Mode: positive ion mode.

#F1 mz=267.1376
strong (>30%): 107.0492 [C7H7O+]
medium (5-30%): 108.0525 121.0649 [C8H9O+] 133.0649 [C9H9O+] 147.0805 [C10H11O+] 159.0807 [C11H11O+] 173.0963 [C12H13O+ (loss of C6H6O)] 253.1183 267.1379 [C18H19O2+ (precursor)]
weak (<5%): 73.0288 89.0599 135.0807 222.1133 225.0719
Call: Likely formula C18H18O2 ([M+H]+, ion C18H19O2+). Elutes at 3.2 min.
Ranked candidates for C18H18O2 [M+H]+: 0.08 4b,5,6,10b,11,12-hexahydrochrysene-2,8-diol, Oc1ccc2c(c1)CCC1c3ccc(O)cc3CCC21 | 0.05 Oc1ccc2c(c1)CCC1(C2)Cc2ccc(O)cc2C1 | 0.04 Oc1ccc2c(c1)CC1(CC2)Cc2ccc(O)cc2C1 | 0.83 something else

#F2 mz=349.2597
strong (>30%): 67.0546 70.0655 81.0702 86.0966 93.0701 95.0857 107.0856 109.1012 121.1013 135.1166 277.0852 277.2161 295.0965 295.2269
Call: Losses from the precursor: 3 H2O to 295.2269. Low-mass fragments fit 135.1166 C10H15+, 121.1013 C9H13+, 109.1012 C8H13+, 107.0856 C8H11+, 95.0857 C7H11+, 93.0701 C7H9+, 86.0966 C5H12N+, 81.0702 C6H9+, 70.0655 C4H8N+, 67.0546 C5H7+. Possible markers: 86.0966 (leucine or isoleucine immonium), 70.0655 (proline immonium). Elutes at 3.1 min.

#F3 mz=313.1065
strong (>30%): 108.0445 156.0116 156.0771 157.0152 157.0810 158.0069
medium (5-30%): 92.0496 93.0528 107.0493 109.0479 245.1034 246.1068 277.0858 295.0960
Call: Composition C18H17O5+; not identified further. This scan alone may not settle the call. Elutes at 3.1 min.

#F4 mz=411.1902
strong (>30%): 147.0442 [C9H7O2+ coumaroyl acylium] 177.0548 [C10H9O3+ feruloyl acylium]
medium (5-30%): 70.0655 [C4H8N+] 72.0812 [C4H10N+] 86.0966 [C5H12N+] 89.1075 [C4H13N2+] 145.0285 [C9H5O2+] 178.0581 218.1186 [C13H16NO2+ (piece *CCCCNC(=O)C=Cc1ccc(O)cc1)] 235.1443 [C13H19N2O2+ (piece *NCCCCNC(=O)C=Cc1ccc(O)cc1)] 265.1548 [C14H21N2O3+]
weak (<5%): 120.0810 236.1476 411.1947 [C23H27N2O5+ (precursor)]
Call: Likely COc1cc(C=CC(=O)NCCCCNC(=O)C=Cc2ccc(O)cc2)ccc1O (C23H26N2O5, [M+H]+). Class: Cinnamic acids and derivatives. Elutes at 3.1 min.
Ranked candidates for C23H26N2O5 [M+H]+: 0.70 COc1cc(C=CC(=O)NCCCCNC(=O)C=Cc2ccc(O)cc2)ccc1O | 0.04 Coumaroyl feruloylputrescine, COc1cc(C=CC(=O)N(CCCCN)C(=O)C=Cc2ccc(O)cc2)ccc1O | 0.26 something else

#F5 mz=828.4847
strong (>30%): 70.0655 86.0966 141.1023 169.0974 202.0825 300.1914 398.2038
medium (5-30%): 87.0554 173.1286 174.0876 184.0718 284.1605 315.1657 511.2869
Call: Low-mass fragments fit 87.0554 C3H7N2O+, 86.0966 C5H12N+, 70.0655 C4H8N+. Possible markers: 70.0655 (proline immonium). Elutes at 3.0 min.

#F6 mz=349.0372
strong (>30%): 67.0547 [C5H7+] 81.0700 [C6H9+] 86.0966 93.0700 [C7H9+] 95.0857 [C7H11+] 107.0856 [C8H11+] 109.1013 [C8H13+] 121.1013 [C9H13+] 135.1171 139.1120 236.0895 [C10H12N4O3+•] 250.1053 [C11H14N4O3+•] 277.2160 295.2270
Call: Tentatively Sulfadimethoxine, COc1cc(NS(=O)(=O)c2ccc(N)cc2)nc(OC)n1 (C12H14N4O4S, [M+K]+). Another ion of the same compound would help confirm this. Elutes at 3.1 min.

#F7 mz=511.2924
strong (>30%): 70.0655 [C4H8N+] 86.0966 [C5H12N+] 285.1242 [C16H17N2O3+] 398.2087 511.2923 [C26H40N4NaO5+ (precursor)]
medium (5-30%): 72.0811 [C4H10N+] 116.0707 [C5H10NO2+] 120.0808 126.0349 154.0839 [C6H13NNaO2+] 229.1550 284.1964 352.2031 399.2123
Call: Best ion formula, uncertain: C26H40N4NaO5+. Another ion of the same compound would help confirm this. Elutes at 3.0 min.

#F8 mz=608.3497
strong (>30%): 70.0655 [C4H8N+] 72.0811 [C4H10N+] 86.0966 [C5H12N+] 120.0808
medium (5-30%): 84.0811 [C5H10N+] 110.0714 [C5H8N3+] 116.0707 [C5H10NO2+] 136.0760 [C8H10NO+] 159.0919 [C10H11N2+] 173.1288 [C8H17N2O2+] 201.1232 [C9H17N2O3+] 215.1395 466.2364 608.3499 [C28H51N5NaO6S+ (precursor)]
Call: Likely formula C28H51N5O6S ([M+Na]+, ion C28H51N5NaO6S+). Another ion of the same compound would help confirm this. Elutes at 3.1 min.

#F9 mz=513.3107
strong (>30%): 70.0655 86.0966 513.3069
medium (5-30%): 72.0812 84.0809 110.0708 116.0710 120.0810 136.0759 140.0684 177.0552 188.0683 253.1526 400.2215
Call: Low-mass fragments fit 116.0710 C5H10NO2+, 110.0708 C5H8N3+, 86.0966 C5H12N+, 84.0809 C5H10N+, 72.0812 C4H10N+, 70.0655 C4H8N+. Possible markers: 86.0966 (leucine or isoleucine immonium), 70.0655 (proline immonium). Elutes at 3.2 min.

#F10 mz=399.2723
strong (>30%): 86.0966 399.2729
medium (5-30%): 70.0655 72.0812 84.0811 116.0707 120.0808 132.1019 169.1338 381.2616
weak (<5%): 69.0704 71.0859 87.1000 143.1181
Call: Low-mass fragments fit 116.0707 C5H10NO2+, 86.0966 C5H12N+, 84.0811 C5H10N+, 72.0812 C4H10N+, 70.0655 C4H8N+. Possible markers: 86.0966 (leucine or isoleucine immonium), 70.0655 (proline immonium). Elutes at 3.1 min.

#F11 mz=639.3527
strong (>30%): 70.0655 [C4H8N+] 72.0811 [C4H10N+] 86.0966 [C5H12N+] 120.0809
medium (5-30%): 84.0809 [C5H10N+] 110.0714 [C5H8N3+] 116.0709 [C5H10NO2+] 136.0758 [C8H10NO+] 159.0920 [C10H11N2+] 185.1648 [C10H21N2O+] 213.1601 [C11H21N2O2+] 215.1396 229.1545 [C11H21N2O3+] 639.3470 [C31H48N6NaO7+ (precursor)]
Call: Likely formula C31H48N6O7 ([M+Na]+, ion C31H48N6NaO7+). Class: Polypeptides. Another ion of the same compound would help confirm this. Elutes at 3.0 min.

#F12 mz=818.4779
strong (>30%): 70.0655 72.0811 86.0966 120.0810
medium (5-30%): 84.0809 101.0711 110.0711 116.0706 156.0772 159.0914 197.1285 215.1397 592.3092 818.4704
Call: Low-mass fragments fit 159.0914 C10H11N2+, 116.0706 C5H10NO2+, 101.0711 C4H9N2O+, 86.0966 C5H12N+, 84.0809 C5H10N+, 72.0811 C4H10N+, 70.0655 C4H8N+. Possible markers: 86.0966 (leucine or isoleucine immonium), 70.0655 (proline immonium). Elutes at 3.1 min.

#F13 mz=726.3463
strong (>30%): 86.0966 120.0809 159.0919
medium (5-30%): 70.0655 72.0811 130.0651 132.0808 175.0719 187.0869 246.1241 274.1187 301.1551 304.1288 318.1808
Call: Low-mass fragments fit 159.0919 C10H11N2+, 132.0808 C9H10N+, 130.0651 C9H8N+, 86.0966 C5H12N+, 72.0811 C4H10N+, 70.0655 C4H8N+. Possible markers: 159.0919 (tryptophan immonium), 130.0651 (indole methylene), 86.0966 (leucine or isoleucine immonium). Elutes at 3.1 min.

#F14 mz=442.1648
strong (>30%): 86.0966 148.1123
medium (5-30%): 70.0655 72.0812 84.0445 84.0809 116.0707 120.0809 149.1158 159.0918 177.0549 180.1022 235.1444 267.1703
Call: Formula candidates: C19H28N3O7S+ (100% of fragment height). Low-mass fragments fit 159.0918 C10H11N2+, 148.1123 C10H14N+, 116.0707 C5H10NO2+, 86.0966 C5H12N+, 84.0809 C5H10N+, 84.0445 C4H6NO+, 72.0812 C4H10N+, 70.0655 C4H8N+. Possible markers: 159.0918 (tryptophan immonium), 86.0966 (leucine or isoleucine immonium), 70.0655 (proline immonium). Elutes at 3.1 min.

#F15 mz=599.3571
strong (>30%): 70.0655 [C4H8N+] 86.0966 [C5H12N+] 141.1024 [C7H13N2O+] 169.0973 [C8H13N2O2+]
medium (5-30%): 72.0811 [C4H10N+] 120.0809 159.0921 [C10H11N2+] 170.1010 199.1806 [C11H23N2O+] 215.1402 [C10H19N2O3+] 227.1757 [C12H23N2O2+] 282.1811 [C14H24N3O3+] 301.1530 318.1811 [C17H24N3O3+]
Call: [M+H]+ of C31H46N6O6; a weak lead is CCC(C)C(NC(=O)C(C)NC(=O)C1CCCN1C(=O)C(N)Cc1c[nH]c2ccccc12)C(=O)NC(CC(C)C)C(=O)O or something close to it. Elutes at 3.2 min.

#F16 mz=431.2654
strong (>30%): 86.0966 [C5H12N+] 159.0919 [C10H11N2+] 255.1492 [C16H19N2O+] 272.1757 [C16H22N3O+]
medium (5-30%): 130.0652 [C9H8N+] 132.0809 [C9H10N+] 141.1023 [C7H13N2O+] 144.0808 [C10H10N+] 170.0602 [C11H8NO+] 187.0868 [C11H11N2O+] 200.1435 [C14H18N+] 227.1546 [C15H19N2+] 273.1791 300.1702 [C17H22N3O2+]
Call: [M+H]+ of C23H34N4O4; a weak lead is CCC(C)C(NC(=O)C(N)Cc1c[nH]c2ccccc12)C(=O)NC(CC(C)C)C(=O)O or something close to it. Elutes at 3.1 min.
Ranked candidates for C23H34N4O4 [M+H]+: 0.13 CCC(C)C(NC(=O)C(N)Cc1c[nH]c2ccccc12)C(=O)NC(CC(C)C)C(=O)O | 0.11 CCC(C)C(NC(=O)C(CC(C)C)NC(=O)C(N)Cc1c[nH]c2ccccc12)C(=O)O | 0.09 CCC(C)C(NC(=O)C(NC(=O)C(N)Cc1c[nH]c2ccccc12)C(C)CC)C(=O)O | 0.09 CC(C)CC(NC(=O)C(CC(C)C)NC(=O)C(N)Cc1c[nH]c2ccccc12)C(=O)O | 0.58 something else

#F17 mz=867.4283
strong (>30%): 70.0655 [C4H8N+] 120.0809 199.1077 [C9H15N2O3+] 227.1030
medium (5-30%): 86.0965 [C5H12N+] 121.0844 169.0972 [C8H13N2O2+] 247.1081 [C13H15N2O3+] 279.1706 [C15H23N2O3+] 292.1288 374.1722 505.2653 506.2722
weak (<5%): 132.1019 [C6H14NO2+]
Call: Best ion formula, uncertain: C42H59N8O12+. Elutes at 3.2 min.

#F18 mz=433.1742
strong (>30%): 433.1736 [C23H26N2NaO5+ (precursor)]
medium (5-30%): 70.0655 [C4H8N+] 86.0966 [C5H12N+] 159.0919 [C10H11N2+] 273.1786
weak (<5%): 72.0811 [C4H10N+] 84.0810 [C5H10N+] 120.0807 123.0554 [C6H7N2O+] 130.0652 [C9H8N+] 141.1022 [C7H13N2O+] 187.0865 [C11H11N2O+] 256.1526 301.1758
Call: Tentatively COc1cc(C=CC(=O)NCCCCNC(=O)C=Cc2ccc(O)cc2)ccc1O (C23H26N2O5, [M+Na]+). Another ion of the same compound would help confirm this. Elutes at 3.1 min.

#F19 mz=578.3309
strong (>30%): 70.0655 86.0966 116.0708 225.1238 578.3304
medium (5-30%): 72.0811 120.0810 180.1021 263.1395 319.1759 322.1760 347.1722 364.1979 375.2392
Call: Low-mass fragments fit 116.0708 C5H10NO2+, 86.0966 C5H12N+, 72.0811 C4H10N+, 70.0655 C4H8N+. Possible markers: 86.0966 (leucine or isoleucine immonium), 70.0655 (proline immonium). Elutes at 3.1 min.

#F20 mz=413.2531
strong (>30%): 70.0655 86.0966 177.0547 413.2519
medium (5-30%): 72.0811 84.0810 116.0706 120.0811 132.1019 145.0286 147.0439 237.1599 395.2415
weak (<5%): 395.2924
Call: Losses from the precursor: H2O to 395.2415. Low-mass fragments fit 116.0706 C5H10NO2+, 86.0966 C5H12N+, 84.0810 C5H10N+, 72.0811 C4H10N+, 70.0655 C4H8N+. Possible markers: 86.0966 (leucine or isoleucine immonium), 84.0810 (lysine or pipecolate immonium), 70.0655 (proline immonium). Elutes at 3.0 min.

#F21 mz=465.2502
strong (>30%): 70.0655 [C4H8N+] 86.0966 [C5H12N+] 110.0714 [C5H8N3+] 120.0808
medium (5-30%): 72.0811 [C4H10N+] 84.0810 [C5H10N+] 116.0708 [C5H10NO2+] 132.1021 [C6H14NO2+] 156.0769 [C6H10N3O2+] 188.0711 [C11H10NO2+] 205.0975 [C11H13N2O2+] 233.1646 [C14H21N2O+] 261.1596 [C15H21N2O2+] 420.2855
Call: Likely formula C26H32N4O4 ([M+H]+, ion C26H33N4O4+). This scan alone may not settle the call. Elutes at 3.1 min.
Ranked candidates for C26H32N4O4 [M+H]+: 0.30 CCC(C)C(NC(=O)C(N)Cc1ccccc1)C(=O)NC(Cc1c[nH]c2ccccc12)C(=O)O | 0.04 CCC(C)C(N)C(=O)NC(Cc1ccccc1)C(=O)NC(Cc1c[nH]c2ccccc12)C(=O)O | 0.66 something else

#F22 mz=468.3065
strong (>30%): 110.0714 [C5H8N3+] 156.0770 [C6H10N3O2+] 468.3071 [C24H42N3O6+ (precursor)]
medium (5-30%): 70.0655 [C4H8N+] 72.0812 [C4H10N+] 86.0966 [C5H12N+] 120.0808 157.0809 344.1733
weak (<5%): 84.0810 [C5H10N+] 89.0599 116.0705 343.1645 345.1768
Call: Likely formula C24H41N3O6 ([M+H]+, ion C24H42N3O6+). Class: Carboxylic acids and derivatives. This scan alone may not settle the call. Elutes at 3.0 min.

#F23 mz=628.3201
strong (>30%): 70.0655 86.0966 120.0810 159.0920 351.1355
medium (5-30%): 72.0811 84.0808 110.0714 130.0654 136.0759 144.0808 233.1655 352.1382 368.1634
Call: Low-mass fragments fit 159.0920 C10H11N2+, 144.0808 C10H10N+, 130.0654 C9H8N+, 86.0966 C5H12N+, 84.0808 C5H10N+, 72.0811 C4H10N+, 70.0655 C4H8N+. Possible markers: 159.0920 (tryptophan immonium), 86.0966 (leucine or isoleucine immonium), 70.0655 (proline immonium). Elutes at 3.2 min.

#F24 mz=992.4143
strong (>30%): 70.0655 [C4H8N+] 86.0966 [C5H12N+] 136.0760 [C8H10NO+] 188.0710 [C11H10NO2+]
medium (5-30%): 72.0812 [C4H10N+] 159.0921 [C10H11N2+] 169.0764 [C11H9N2+] 205.0979 [C11H13N2O2+] 270.1245 [C15H16N3O2+] 271.1075 [C15H15N2O3+] 314.1493 342.1444 352.1308 787.4615
Call: Likely Legumenin, CC(C)C1NC(=O)C2NC(=O)C(Cc3ccc(O)cc3)NC(=O)C3CCCN3C(=O)C3CC(Oc4ccc(cc4)CC(NC1=O)C(=O)NC(C(C)O)C(=O)NC(C(=O)O)Cc1cn2c2ccccc12)C(=O)N3 or a close isomer (C50H57N9O13, [M+H]+). Elutes at 3.2 min.
Ranked candidates for C50H57N9O13 [M+H]+: 0.38 Legumenin, CC(C)C1NC(=O)C2NC(=O)C(Cc3ccc(O)cc3)NC(=O)C3CCCN3C(=O)C3CC(Oc4ccc(cc4)CC(NC1=O)C(=O)NC(C(C)O)C(=O)NC(C(=O)O)Cc1cn2c2ccccc12)C(=O)N3 | 0.62 something else

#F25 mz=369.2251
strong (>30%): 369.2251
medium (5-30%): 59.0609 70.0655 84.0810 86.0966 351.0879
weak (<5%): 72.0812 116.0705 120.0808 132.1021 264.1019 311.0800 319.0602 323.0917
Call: Formula candidates: C16H29N6O4+ (62% of fragment height). Low-mass fragments fit 116.0705 C5H10NO2+, 86.0966 C5H12N+, 84.0810 C5H10N+, 72.0812 C4H10N+, 70.0655 C4H8N+, 59.0609 C2H7N2+. Possible markers: 86.0966 (leucine or isoleucine immonium), 84.0810 (lysine or pipecolate immonium), 70.0655 (proline immonium). Elutes at 3.1 min.

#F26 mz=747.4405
strong (>30%): 70.0655 [C4H8N+] 72.0811 [C4H10N+] 86.0967 [C5H12N+] 120.0807 159.0921 [C10H11N2+] 521.2709 747.4394 [C34H60N8NaO9+ (precursor)]
medium (5-30%): 84.0810 [C5H10N+] 101.0713 [C4H9N2O+] 116.0708 [C5H10NO2+] 136.0758 [C8H10NO+] 215.1386 [C10H19N2O3+] 361.2221 634.3507 [C28H49N7NaO8+]
Call: Likely formula C34H60N8O9 ([M+Na]+, ion C34H60N8NaO9+). Another ion of the same compound would help confirm this. Elutes at 3.1 min.

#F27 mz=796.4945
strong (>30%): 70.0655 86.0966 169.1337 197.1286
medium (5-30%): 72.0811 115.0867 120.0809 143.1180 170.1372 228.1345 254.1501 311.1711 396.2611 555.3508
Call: Low-mass fragments fit 115.0867 C5H11N2O+, 86.0966 C5H12N+, 72.0811 C4H10N+, 70.0655 C4H8N+. Possible markers: 86.0966 (leucine or isoleucine immonium), 70.0655 (proline immonium). Elutes at 3.1 min.

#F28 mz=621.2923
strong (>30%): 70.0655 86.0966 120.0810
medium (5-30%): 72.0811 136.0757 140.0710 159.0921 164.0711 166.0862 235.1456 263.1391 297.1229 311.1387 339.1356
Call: Formula candidates: C36H40F3N2O4+ (100% of fragment height). Low-mass fragments fit 86.0966 C5H12N+, 72.0811 C4H10N+, 70.0655 C4H8N+. Possible markers: 86.0966 (leucine or isoleucine immonium), 70.0655 (proline immonium). Elutes at 3.2 min.

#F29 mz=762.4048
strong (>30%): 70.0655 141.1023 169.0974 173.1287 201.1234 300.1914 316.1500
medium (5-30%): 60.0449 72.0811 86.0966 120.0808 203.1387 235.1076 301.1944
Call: Low-mass fragments fit 86.0966 C5H12N+, 72.0811 C4H10N+, 70.0655 C4H8N+, 60.0449 C2H6NO+. Possible markers: 86.0966 (leucine or isoleucine immonium), 70.0655 (proline immonium). Elutes at 3.2 min.

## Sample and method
Source: Mus musculus
MS platform: QExactive
Preparation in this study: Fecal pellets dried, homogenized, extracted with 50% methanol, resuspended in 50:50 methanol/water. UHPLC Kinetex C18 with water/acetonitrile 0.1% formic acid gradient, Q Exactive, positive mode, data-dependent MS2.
Material: feces
Time: 2 weeks
Strain: DBA/2J
Title: Mouse Paroxetine administration
